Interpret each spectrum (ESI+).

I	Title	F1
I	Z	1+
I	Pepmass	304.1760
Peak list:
70.065,77 = C4H8N+;
86.097,82 = C5H12N+;
98.060,116 = C5H8NO+;
120.081,79 = C8H10N+;
217.134,303 = C13H17N2O+ loss of C2H5N3O;
244.144,60 = C14H18N3O+ loss of CH4N2O;
245.128,999 = C14H17N2O2+ loss of CH5N3;
246.132,65;
287.150,166 = C15H19N4O2+ loss of NH3;
304.177,928 = C15H22N5O2+ (precursor)
Assignment: [M+H]+ of C15H21N5O2; probably N=C(N)NCCCC1NC(=O)C(Cc2ccccc2)NC1=O or a near isomer. Class: Carboxylic acids and derivatives. Estimated probability 0.75. Retention 0.6 min.
Structure candidates for C15H21N5O2 [M+H]+, most likely first: N=C(N)NCCCC1NC(=O)C(Cc2ccccc2)NC1=O: 75%; something else: 25%

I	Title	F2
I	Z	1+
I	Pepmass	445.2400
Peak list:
70.065,877 = C4H8N+;
72.081,499 = C4H10N+;
84.045,130 = C4H6NO+;
84.081,237 = C5H10N+;
86.097,999 = C5H12N+;
101.071,263 = C4H9N2O+;
110.071,122 = C5H8N3+;
129.103,278 = C6H13N2O+;
147.113,108 = C6H15N2O2+;
200.139,224 = C9H18N3O2+
Assignment: Ion C18H33N6O7+, likely [M+H]+ of C18H32N6O7; structure open. This scan alone may not settle the call. Estimated probability 0.89. Retention 0.6 min.
Structure candidates for C18H32N6O7 [M+H]+, most likely first: CC(N)C(=O)NC(CC(N)=O)C(=O)NC(C(=O)NC(C)C(=O)NC(C)C(=O)O)C(C)C (in silico): 12%; something else: 88%

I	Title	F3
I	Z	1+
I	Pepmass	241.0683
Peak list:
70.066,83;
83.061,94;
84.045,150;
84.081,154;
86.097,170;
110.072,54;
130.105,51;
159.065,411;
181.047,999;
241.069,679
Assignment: Neutral losses: C2H4O2 to 181.047. Fragments with one fitting formula: 159.065 C7H11O4+, 110.072 C5H8N3+, 84.045 C4H6NO+, 83.061 C4H7N2+, 70.066 C4H8N+. Possible markers: 84.045 (glutamate or glutamine fragment). No confident formula. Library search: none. Retention 0.6 min.

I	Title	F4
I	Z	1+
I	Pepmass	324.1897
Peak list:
70.065,173 = C4H8N+;
72.081,123 = C4H10N+;
84.081,242 = C5H10N+;
86.097,179 = C5H12N+;
110.071,126 = C5H8N3+;
112.037,161 = C3H7NNaO2+;
120.081,128 = C8H10N+;
212.064,214 = C6H11N3NaO4+;
253.153,196 = C11H22N2NaO3+ loss of C3H5NO;
324.189,999 = C14H27N3NaO4+ (precursor)
Assignment: Ion C14H27N3NaO4+, likely [M+Na]+ of C14H27N3O4; structure open. This ion alone may not settle the call. Estimated probability 0.83. Retention 0.6 min.

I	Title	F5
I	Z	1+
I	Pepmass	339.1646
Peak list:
70.065,90 = C4H8N+;
72.081,82 = C4H10N+;
84.045,81 = C4H6NO+;
84.081,175 = C5H10N+;
86.096,228 = C5H12N+;
110.071,80 = C5H8N3+;
120.081,70 = C8H10N+;
155.043,146 = C4H8N2NaO3+;
226.080,999 = C7H13N3NaO4+;
339.164,949 = C13H24N4NaO5+ (precursor)
Assignment: Ion formula probably C13H24N4NaO5+. Estimated probability 0.53. Retention 0.7 min.

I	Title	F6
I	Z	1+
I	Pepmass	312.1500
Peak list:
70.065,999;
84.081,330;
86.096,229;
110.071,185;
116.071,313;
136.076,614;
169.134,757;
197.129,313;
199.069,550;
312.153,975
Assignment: Fragments with one fitting formula: 169.134 C9H17N2O+, 110.071 C5H8N3+, 86.096 C5H12N+, 84.081 C5H10N+, 70.065 C4H8N+. Possible markers: 110.071 (histidine immonium), 86.096 (leucine or isoleucine immonium), 84.081 (lysine or pipecolate immonium). No confident formula. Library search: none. Retention 0.7 min.

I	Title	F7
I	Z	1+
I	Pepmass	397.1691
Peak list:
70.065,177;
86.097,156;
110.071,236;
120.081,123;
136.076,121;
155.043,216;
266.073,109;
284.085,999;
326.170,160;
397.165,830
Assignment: Fragments with one fitting formula: 136.076 C8H10NO+, 120.081 C8H10N+, 110.071 C5H8N3+, 86.097 C5H12N+, 70.065 C4H8N+. Possible markers: 110.071 (histidine immonium), 86.097 (leucine or isoleucine immonium), 70.065 (proline immonium). Tentative formulas, best first: C21H25N4O2S+ (score 0.22, explains 82%). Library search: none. Retention 0.7 min.

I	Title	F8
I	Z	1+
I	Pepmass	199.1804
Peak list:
69.070,59 = C5H9+;
72.081,182 = C4H10N+;
74.097,514 = C4H12N+;
84.045,61 = C4H6NO+;
86.097,999 = C5H12N+;
100.076,180 = C5H10NO+ loss of C6H13N;
199.181,183 = C11H23N2O+ (precursor)
Assignment: Composition C11H23N2O+; not identified further. This scan alone may not settle the call. Estimated probability 0.92. Retention 0.7 min.

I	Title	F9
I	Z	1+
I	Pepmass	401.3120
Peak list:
60.081,63 = C3H10N+;
70.065,98 = C4H8N+;
72.081,97 = C4H10N+;
84.081,999 = C5H10N+;
86.097,113 = C5H12N+;
102.091,91 = C5H12NO+;
183.149,251 = C10H19N2O+;
211.144,176 = C11H19N2O2+;
342.239,110 = C17H32N3O4+ loss of C3H9N;
401.314,260 = C20H41N4O4+ (precursor)
Assignment: Ion formula probably C20H41N4O4+. Estimated probability 0.74. Retention 0.7 min.

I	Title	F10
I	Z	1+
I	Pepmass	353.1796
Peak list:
72.081,300 = C4H10N+;
84.044,173 = C4H6NO+;
84.081,260 = C5H10N+;
86.097,473 = C5H12N+;
110.071,186 = C5H8N3+;
120.081,523 = C8H10N+;
177.103,244;
240.095,585;
254.112,269;
353.180,999 = C11H25N6O7+ (precursor)
Assignment: Ion formula probably C11H25N6O7+. May be an in-source fragment. Estimated probability 0.64. Retention 0.7 min.

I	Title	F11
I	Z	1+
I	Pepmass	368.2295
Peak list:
72.081,121 = C4H10N+;
86.097,89 = C5H12N+;
110.071,999 = C5H8N3+;
138.066,96 = C6H8N3O+;
164.118,169 = C9H14N3+;
209.140,495 = C10H17N4O+;
223.155,82 = C11H19N4O+;
237.135,269 = C11H17N4O2+;
256.091,97;
368.230,101 = C17H30N5O4+ (precursor)
Assignment: Ion C17H30N5O4+, likely [M+H]+ of C17H29N5O4; structure open. Estimated probability 0.99. Retention 0.7 min.
Structure candidates for C17H29N5O4 [M+H]+, most likely first: CCC(C)C(NC(=O)C(NC(=O)C(N)Cc1cnc[nH]1)C(C)C)C(=O)O: 17%; CC(C)CC(NC(=O)C(NC(=O)C(N)Cc1cnc[nH]1)C(C)C)C(=O)O: 6%; something else: 77%

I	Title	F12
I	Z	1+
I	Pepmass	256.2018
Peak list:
58.066,54 = C3H8N+;
84.081,999 = C5H10N+;
86.097,104 = C5H12N+;
110.071,166 = C5H8N3+;
129.139,317 = C7H17N2+;
138.128,104 = C9H16N+;
167.154,117 = C10H19N2+ loss of C3H7NO2;
183.149,485 = C10H19N2O+ loss of C3H7NO;
228.207,388 = C12H26N3O+ loss of CO;
256.202,142 = C13H26N3O2+ (precursor)
Assignment: Ion formula probably C13H26N3O2+. Estimated probability 0.71. Retention 0.7 min.

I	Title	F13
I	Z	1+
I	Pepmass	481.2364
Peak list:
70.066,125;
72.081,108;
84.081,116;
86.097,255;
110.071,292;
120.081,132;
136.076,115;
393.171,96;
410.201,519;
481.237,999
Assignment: Fragments with one fitting formula: 136.076 C8H10NO+, 120.081 C8H10N+, 110.071 C5H8N3+, 86.097 C5H12N+, 84.081 C5H10N+, 72.081 C4H10N+, 70.066 C4H8N+. Possible markers: 136.076 (tyrosine immonium), 120.081 (phenylalanine immonium), 110.071 (histidine immonium). No confident formula. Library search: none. Retention 0.7 min.

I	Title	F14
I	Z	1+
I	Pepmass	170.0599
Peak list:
72.045,38;
72.081,43;
86.097,27;
89.071,62;
92.049,20;
115.054,121 = C9H7+ loss of C2HNO;
128.951,71;
142.065,196 = C10H8N+ loss of CO;
146.962,50;
170.060,999 = C11H8NO+ (precursor)
Assignment: [M+H-H2O]+ of C11H9NO2; best candidate, uncertain: Indoleacrylic acid, O=C(O)C=Cc1c[nH]c2ccccc12. Estimated probability 0.60. Retention 0.7 min.
Structure candidates for C11H9NO2 [M+H-H2O]+, most likely first: Indoleacrylic acid, O=C(O)C=Cc1c[nH]c2ccccc12: 60%; 3-amino-2-naphthoic acid, Nc1cc2ccccc2cc1C(=O)O: 8%; something else: 32%

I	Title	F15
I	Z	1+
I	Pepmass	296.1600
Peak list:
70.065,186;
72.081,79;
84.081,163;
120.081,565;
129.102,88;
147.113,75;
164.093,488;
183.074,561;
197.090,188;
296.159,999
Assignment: Fragments with one fitting formula: 164.093 C7H10N5+, 147.113 C6H15N2O2+, 120.081 C8H10N+, 84.081 C5H10N+, 72.081 C4H10N+, 70.065 C4H8N+. Possible markers: 120.081 (phenylalanine immonium), 84.081 (lysine or pipecolate immonium), 70.065 (proline immonium). No confident formula. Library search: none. Retention 0.7 min.

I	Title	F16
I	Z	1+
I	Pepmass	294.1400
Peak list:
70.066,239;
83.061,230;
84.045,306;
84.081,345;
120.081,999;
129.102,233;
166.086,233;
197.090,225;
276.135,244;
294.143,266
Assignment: Fragments with one fitting formula: 84.081 C5H10N+, 84.045 C4H6NO+, 83.061 C4H7N2+, 70.066 C4H8N+. Possible markers: 84.081 (lysine or pipecolate immonium), 84.045 (glutamate or glutamine fragment), 70.066 (proline immonium). Tentative formulas, best first: C9H20N5O6+ (score 0.31, explains 81%). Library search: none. Retention 0.7 min.

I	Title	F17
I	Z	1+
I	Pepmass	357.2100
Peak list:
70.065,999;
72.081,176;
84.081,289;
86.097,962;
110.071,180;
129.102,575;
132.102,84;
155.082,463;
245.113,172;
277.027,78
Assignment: Fragments with one fitting formula: 155.082 C7H11N2O2+, 132.102 C6H14NO2+, 129.102 C6H13N2O+, 110.071 C5H8N3+, 86.097 C5H12N+, 84.081 C5H10N+, 72.081 C4H10N+, 70.065 C4H8N+. Possible markers: 110.071 (histidine immonium), 86.097 (leucine or isoleucine immonium), 84.081 (lysine or pipecolate immonium). No confident formula. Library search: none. Retention 0.7 min.

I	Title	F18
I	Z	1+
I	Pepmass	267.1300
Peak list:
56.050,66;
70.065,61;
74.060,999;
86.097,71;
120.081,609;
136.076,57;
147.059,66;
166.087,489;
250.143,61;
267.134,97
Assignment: Fragments with one fitting formula: 86.097 C5H12N+, 74.060 C3H8NO+, 70.065 C4H8N+, 56.050 C3H6N+. No confident formula. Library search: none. Retention 0.7 min.

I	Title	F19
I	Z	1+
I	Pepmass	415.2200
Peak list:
70.065,725 = C4H8N+;
72.081,317 = C4H10N+;
74.060,131 = C3H8NO+;
84.044,129 = C4H6NO+;
84.081,117 = C5H10N+;
86.096,999 = C5H12N+;
110.071,215 = C5H8N3+;
129.102,147 = C6H13N2O+;
155.082,153 = C7H11N2O2+;
189.122,208
Assignment: Ion formula probably C18H31N4O7+. Estimated probability 0.77. Retention 0.8 min.

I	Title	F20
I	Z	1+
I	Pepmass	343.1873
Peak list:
70.065,115 = C4H8N+;
130.065,368 = C9H8N+;
132.081,101 = C9H10N+;
153.066,164 = C7H9N2O2+;
155.082,295 = C7H11N2O2+;
170.060,91 = C11H8NO+;
283.156,71 = C16H19N4O+ loss of CH4N2O;
284.139,672 = C16H18N3O2+ loss of CH5N3;
326.162,158 = C17H20N5O2+ loss of NH3;
343.188,999 = C17H23N6O2+ (precursor)
Assignment: Tentatively NC(N)=NCCCC1NC(=O)C(Cc2c[nH]c3ccccc23)NC1=O or a related isomer (C17H22N6O2, [M+H]+). Class: Indoles and derivatives. Estimated probability 0.55. Retention 0.8 min.
Structure candidates for C17H22N6O2 [M+H]+, most likely first: NC(N)=NCCCC1NC(=O)C(Cc2c[nH]c3ccccc23)NC1=O: 55%; something else: 45%

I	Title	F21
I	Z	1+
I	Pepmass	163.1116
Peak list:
55.935,109;
90.948,55;
91.054,48 = C7H7+ loss of C4H8O;
92.057,54;
107.049,49 = C7H7O+ loss of C4H8;
116.966,76;
120.088,72;
121.065,999 = C8H9O+ loss of C3H6;
139.982,394;
163.112,531 = C11H15O+ (precursor)
Assignment: Ion C11H15O+, likely [M+H]+ of C11H14O; structure open. Estimated probability 0.89. Retention 0.8 min.
Structure candidates for C11H14O [M+H]+, most likely first: 4'-Isopropylacetophenone, CC(=O)c1ccc(C(C)C)cc1: 44%; something else: 56%

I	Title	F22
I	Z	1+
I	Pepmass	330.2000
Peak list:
70.065,999 = C4H8N+;
72.081,204 = C4H10N+;
84.045,135 = C4H6NO+;
84.081,225 = C5H10N+;
86.097,574 = C5H12N+;
120.081,168 = C8H10N+;
129.102,166 = C6H13N2O+;
183.149,72 = C10H19N2O+;
211.144,164 = C11H19N2O2+;
217.119,720 = C9H17N2O4+
Assignment: Ion C15H28N3O5+, likely [M+H]+ of C15H27N3O5; structure open. Estimated probability 0.72. Retention 0.8 min.
Structure candidates for C15H27N3O5 [M+H]+, most likely first: Ile-Pro-Thr, CCC(C)C(N)C(=O)N1CCCC1C(=O)NC(C(=O)O)C(C)O: 7%; Leu-Pro-Thr, CC(C)CC(N)C(=O)N1CCCC1C(=O)NC(C(=O)O)C(C)O: 3%; something else: 90%

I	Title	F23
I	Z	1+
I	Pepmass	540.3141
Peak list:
70.065,159 = C4H8N+;
72.081,77 = C4H10N+;
110.071,112 = C5H8N3+;
124.087,999 = C6H10N3+;
136.076,571 = C8H10NO+;
209.104,461 = C9H13N4O2+;
304.178,126 = C15H22N5O2+;
322.188,122 = C15H24N5O3+;
406.913,81;
540.316,122 = C24H42N7O7+ (precursor)
Assignment: Ion C24H42N7O7+, likely [M+H]+ of C24H41N7O7; structure open. This scan alone may not settle the call. Estimated probability 0.83. Retention 0.8 min.

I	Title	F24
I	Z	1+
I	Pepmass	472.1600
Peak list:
70.065,340 = C4H8N+;
72.081,42 = C4H10N+;
84.081,65 = C5H10N+;
86.097,221 = C5H12N+;
110.072,185 = C5H8N3+;
129.102,86 = C6H13N2O+;
155.082,54 = C7H11N2O2+;
178.073,999 = C7H8N5O+;
209.104,43 = C9H13N4O2+;
343.896,43
Assignment: [M+H]+ of C20H21N7O7; best candidate, uncertain: 10-Formyldihydrofolate, Nc1nc2c(c(=O)[nH]1)N=C(CN(C=O)c1ccc(C(=O)NC(CCC(=O)O)C(=O)O)cc1)CN2. Class: Carboxylic acids and derivatives. Estimated probability 0.66. Retention 0.9 min.
Structure candidates for C20H21N7O7 [M+H]+, most likely first: 10-Formyldihydrofolate, Nc1nc2c(c(=O)[nH]1)N=C(CN(C=O)c1ccc(C(=O)NC(CCC(=O)O)C(=O)O)cc1)CN2: 66%; Nc1nc2c(c(=O)[nH]1)N=C(CNc1ccc(C(=O)NC(CCC(=O)OC=O)C(=O)O)cc1)CN2: 7%; Nc1nc2c(c(=O)[nH]1)N(C=O)C(CNc1ccc(C(=O)NC(CCC(=O)O)C(=O)O)cc1)C=N2: 5%; Nc1nc2c(c(=O)[nH]1)N=C(CNc1ccc(C(=O)N(C=O)C(CCC(=O)O)C(=O)O)cc1)CN2: 4%; something else: 18%

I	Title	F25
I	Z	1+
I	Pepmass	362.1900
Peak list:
74.060,524 = C3H8NO+;
84.045,251 = C4H6NO+;
86.097,530 = C5H12N+;
102.055,254 = C4H8NO2+;
132.102,156 = C6H14NO2+;
140.071,406 = C7H10NO2+;
168.066,259 = C8H10NO3+;
185.093,292 = C8H13N2O3+;
203.103,999 = C8H15N2O4+;
231.098,573 = C9H15N2O5+
Assignment: Tentatively Thr-Glu-Ile, CCC(C)C(NC(=O)C(CCC(=O)O)NC(=O)C(N)C(C)O)C(=O)O or a related isomer (C15H27N3O7, [M+H]+). Estimated probability 0.51. Retention 0.9 min.
Structure candidates for C15H27N3O7 [M+H]+, most likely first: Thr-Glu-Leu, CC(C)CC(NC(=O)C(CCC(=O)O)NC(=O)C(N)C(C)O)C(=O)O: 25%; Thr-Glu-Ile, CCC(C)C(NC(=O)C(CCC(=O)O)NC(=O)C(N)C(C)O)C(=O)O: 9%; something else: 66%

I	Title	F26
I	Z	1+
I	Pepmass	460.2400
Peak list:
70.065,289 = C4H8N+;
72.081,277 = C4H10N+;
84.044,132 = C4H6NO+;
84.081,123 = C5H10N+;
86.097,999 = C5H12N+;
101.071,135 = C4H9N2O+;
110.072,133 = C5H8N3+;
129.102,364 = C6H13N2O+;
186.123,293 = C8H16N3O2+;
201.124,142 = C9H17N2O3+
Assignment: Ion formula probably C19H34N5O8+. Estimated probability 0.82. Retention 0.9 min.

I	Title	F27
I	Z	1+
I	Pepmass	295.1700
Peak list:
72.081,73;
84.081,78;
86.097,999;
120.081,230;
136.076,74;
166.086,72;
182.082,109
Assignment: Fragments with one fitting formula: 120.081 C8H10N+, 86.097 C5H12N+, 84.081 C5H10N+, 72.081 C4H10N+. Possible markers: 120.081 (phenylalanine immonium), 86.097 (leucine or isoleucine immonium). No confident formula. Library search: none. Retention 0.9 min.

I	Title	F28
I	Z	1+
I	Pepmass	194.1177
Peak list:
58.066,175 = C3H8N+;
107.049,33 = C7H7O+ loss of C4H9NO;
135.044,640 = C8H7O2+ loss of C3H9N;
170.914,65;
188.925,135;
194.118,999 = C11H16NO2+ (precursor)
Assignment: Tentatively (4-carboxyphenyl)methyl-trimethylazanium, C[N+](C)(C)Cc1ccc(C(=O)O)cc1 or a related isomer (C11H16NO2, [M]+). Class: Benzene and substituted derivatives. Estimated probability 0.52. Retention 1.0 min.
Structure candidates for C11H16NO2 [M]+, most likely first: (4-carboxyphenyl)methyl-trimethylazanium, C[N+](C)(C)Cc1ccc(C(=O)O)cc1: 43%; (3-carboxyphenyl)methyl-trimethylazanium, C[N+](C)(C)Cc1cccc(C(=O)O)c1: 3%; something else: 54%

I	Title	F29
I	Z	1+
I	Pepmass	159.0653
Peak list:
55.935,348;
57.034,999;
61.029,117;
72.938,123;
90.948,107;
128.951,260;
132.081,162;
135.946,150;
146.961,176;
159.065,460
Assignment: Ion formula probably C7H11O4+. Retention 1.1 min.

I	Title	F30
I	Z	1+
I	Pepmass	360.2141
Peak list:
72.081,135 = C4H10N+;
84.045,42 = C4H6NO+;
84.081,134 = C5H10N+;
86.097,999 = C5H12N+;
129.102,127 = C6H13N2O+;
130.086,119 = C6H12NO2+;
147.113,101 = C6H15N2O2+;
199.181,288 = C11H23N2O+;
227.176,87 = C12H23N2O2+
Assignment: Ion C16H30N3O6+, likely [M+H]+ of C16H29N3O6; structure open. Estimated probability 0.98. Retention 1.1 min.
Structure candidates for C16H29N3O6 [M+H]+, most likely first: Ile-Ile-Asp, CCC(C)C(N)C(=O)NC(C(=O)NC(CC(=O)O)C(=O)O)C(C)CC: 11%; Ile-Leu-Asp, CCC(C)C(N)C(=O)NC(CC(C)C)C(=O)NC(CC(=O)O)C(=O)O: 9%; Leu-Ile-Asp, CCC(C)C(NC(=O)C(N)CC(C)C)C(=O)NC(CC(=O)O)C(=O)O: 8%; Leu-Leu-Asp, CC(C)CC(N)C(=O)NC(CC(C)C)C(=O)NC(CC(=O)O)C(=O)O: 6%; something else: 66%

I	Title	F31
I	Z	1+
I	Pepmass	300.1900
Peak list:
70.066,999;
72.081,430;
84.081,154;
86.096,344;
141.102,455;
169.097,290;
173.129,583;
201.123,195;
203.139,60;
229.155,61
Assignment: Fragments with one fitting formula: 173.129 C8H17N2O2+, 141.102 C7H13N2O+, 86.096 C5H12N+, 84.081 C5H10N+, 72.081 C4H10N+, 70.066 C4H8N+. Possible markers: 86.096 (leucine or isoleucine immonium), 84.081 (lysine or pipecolate immonium), 70.066 (proline immonium). No confident formula. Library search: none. Retention 1.1 min.

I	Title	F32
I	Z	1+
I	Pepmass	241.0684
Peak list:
159.065,297 = C7H11O4+ loss of C2H3NaO2;
181.047,999 = C7H10NaO4+ loss of C2H4O2;
241.068,646 = C9H14NaO6+ (precursor)
Assignment: [M+Na]+ of C9H14O6, probably triacetin, CC(=O)OCC(COC(C)=O)OC(C)=O. Estimated probability 0.78. Retention 1.1 min.
Structure candidates for C9H14O6 [M+Na]+, most likely first: triacetin, CC(=O)OCC(COC(C)=O)OC(C)=O: 78%; something else: 22%

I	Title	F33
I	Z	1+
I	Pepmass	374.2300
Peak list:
70.065,114 = C4H8N+;
72.081,113 = C4H10N+;
84.081,58 = C5H10N+;
86.097,999 = C5H12N+;
129.103,129 = C6H13N2O+;
147.113,166 = C6H15N2O2+;
173.129,112 = C8H17N2O2+;
199.180,282 = C11H23N2O+;
201.124,58 = C9H17N2O3+;
227.176,59 = C12H23N2O2+
Assignment: Tentatively Ile-Ile-Glu, CCC(C)C(N)C(=O)NC(C(=O)NC(CCC(=O)O)C(=O)O)C(C)CC or a related isomer (C17H31N3O6, [M+H]+). Estimated probability 0.51. Retention 1.3 min.
Structure candidates for C17H31N3O6 [M+H]+, most likely first: Ile-Ile-Glu, CCC(C)C(N)C(=O)NC(C(=O)NC(CCC(=O)O)C(=O)O)C(C)CC: 16%; Leu-Leu-Glu, CC(C)CC(N)C(=O)NC(CC(C)C)C(=O)NC(CCC(=O)O)C(=O)O: 10%; Ile-Leu-Glu, CCC(C)C(N)C(=O)NC(CC(C)C)C(=O)NC(CCC(=O)O)C(=O)O: 7%; Leu-Ile-Glu, CCC(C)C(NC(=O)C(N)CC(C)C)C(=O)NC(CCC(=O)O)C(=O)O: 5%; something else: 62%

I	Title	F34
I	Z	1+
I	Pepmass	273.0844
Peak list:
70.066,225 = C4H8N+;
84.080,66 = C5H10N+;
172.909,55;
175.119,119;
224.027,59;
273.085,999 = C12H14N2NaO4+ (precursor)
Assignment: Ion formula probably C12H14N2NaO4+. Estimated probability 0.77. Retention 1.3 min.
Structure candidates for C12H14N2O4 [M+Na]+, most likely first: 5-amino-2-benzamido-5-oxopentanoic acid, NC(=O)CCC(NC(=O)c1ccccc1)C(=O)O: 22%; (3-nitrophenyl) piperidine-3-carboxylate, O=C(Oc1cccc([N+](=O)[O-])c1)C1CCCNC1: 3%; something else: 75%

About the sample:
Organism or sample type: Mus musculus
Instrument: Q Exactive
Sample: method: reverse phase C18, positive ESI, Q Exactive; material: caecum; extract: methanol-water (1:1)
Project: ABX 3D Mouse Plates 1-16
Tags: 3DMouse
